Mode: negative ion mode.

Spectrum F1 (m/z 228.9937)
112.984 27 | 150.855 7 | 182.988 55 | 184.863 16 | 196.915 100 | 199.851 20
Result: Reads as inorganic or metal-containing ion. Confidence 0.80. The spectrum may be mixed. It comes off at 1309 s. CE 21.5.

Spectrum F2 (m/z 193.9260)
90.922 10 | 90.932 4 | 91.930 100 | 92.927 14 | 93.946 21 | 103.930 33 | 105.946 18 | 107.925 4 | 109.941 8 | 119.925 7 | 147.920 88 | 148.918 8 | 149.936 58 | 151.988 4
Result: Reads as inorganic or metal-containing ion. Confidence 0.80. It comes off at 1311 s. CE 21.5.

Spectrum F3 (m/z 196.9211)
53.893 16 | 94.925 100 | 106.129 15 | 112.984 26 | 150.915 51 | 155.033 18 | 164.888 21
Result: Reads as inorganic or metal-containing ion. A better scan would help confirm this. Confidence 0.78. It comes off at 1311 s. CE 21.5.

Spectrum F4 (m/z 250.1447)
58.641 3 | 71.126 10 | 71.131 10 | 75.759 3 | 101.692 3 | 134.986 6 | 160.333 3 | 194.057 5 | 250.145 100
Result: Reads as inorganic or metal-containing ion. A better scan would help confirm this. Confidence 0.78. It comes off at 1312 s. CE 21.5.

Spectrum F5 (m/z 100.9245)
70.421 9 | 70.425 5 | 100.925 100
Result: Reads as inorganic or metal-containing ion. A better scan would help confirm this. Confidence 0.78. The spectrum may be mixed. It comes off at 1313 s. CE 21.5.

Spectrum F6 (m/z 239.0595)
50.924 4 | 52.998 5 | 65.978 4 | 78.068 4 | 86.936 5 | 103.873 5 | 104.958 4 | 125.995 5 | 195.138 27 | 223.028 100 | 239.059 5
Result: Tentative formulas, best first: C8H15O6S- (44% of fragment height). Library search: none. It comes off at 1314 s. CE 21.5.

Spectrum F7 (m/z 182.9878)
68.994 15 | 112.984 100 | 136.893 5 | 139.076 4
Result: Reads as inorganic or metal-containing ion. A better scan would help confirm this. Confidence 0.78. It comes off at 1315 s. CE 21.5.

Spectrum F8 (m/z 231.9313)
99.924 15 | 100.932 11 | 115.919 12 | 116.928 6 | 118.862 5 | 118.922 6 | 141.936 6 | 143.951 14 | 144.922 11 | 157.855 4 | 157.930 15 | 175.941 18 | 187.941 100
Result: Reads as inorganic or metal-containing ion. Confidence 0.80. It comes off at 1315 s. CE 21.5.

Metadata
Sample origin: Solanum lycopersicum
MS platform: Thermo Q Exactive Plus Orbitrap
Method: C30 reversed phase, negative mode
Extract: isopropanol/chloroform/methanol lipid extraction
Strain: Moneymaker
Material: roots
Treatment: hypoxia (48 h waterlogging)
Sample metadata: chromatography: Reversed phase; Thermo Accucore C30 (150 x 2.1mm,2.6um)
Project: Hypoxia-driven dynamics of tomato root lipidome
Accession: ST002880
